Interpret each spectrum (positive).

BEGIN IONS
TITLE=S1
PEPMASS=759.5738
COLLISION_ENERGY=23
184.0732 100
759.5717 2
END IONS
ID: Tentatively the lipid PC 34:2 (C42H80NO8P, [M+H]+). What was isolated is the M+1 isotope of that ion. It comes off at 7.6 min.

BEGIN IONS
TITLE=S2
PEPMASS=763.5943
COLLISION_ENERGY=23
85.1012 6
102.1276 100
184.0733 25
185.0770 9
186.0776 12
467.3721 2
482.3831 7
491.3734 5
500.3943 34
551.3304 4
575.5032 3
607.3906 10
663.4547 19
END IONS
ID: Best ion formula, uncertain: C41H84N2O8P+. This ion alone may not settle the call. It comes off at 7.5 min.
Peaks: 482.3831 C28H52NO5+; 184.0733 C5H15NO4P+; 102.1276 C6H16N+; 85.1012 C6H13+

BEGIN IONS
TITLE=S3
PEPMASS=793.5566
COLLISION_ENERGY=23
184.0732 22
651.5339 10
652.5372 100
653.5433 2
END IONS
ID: Ion formula C45H79NO8P+; adduct and structure open. What was isolated is the M+1 isotope of that ion. It comes off at 7.6 min.

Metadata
Species: Homo sapiens
Mass spectrometer: Thermo Orbitrap Exploris 240
Preparation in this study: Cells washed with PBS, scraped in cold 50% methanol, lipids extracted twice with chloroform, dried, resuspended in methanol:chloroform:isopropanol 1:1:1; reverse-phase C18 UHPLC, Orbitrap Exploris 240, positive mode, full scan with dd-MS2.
Sample metadata: time: 72 hours post infection; treatment: HCMV infection (TB40/E-GFP); strain: HFF-hTERT fibroblasts; material: cultured fibroblast cells
Project: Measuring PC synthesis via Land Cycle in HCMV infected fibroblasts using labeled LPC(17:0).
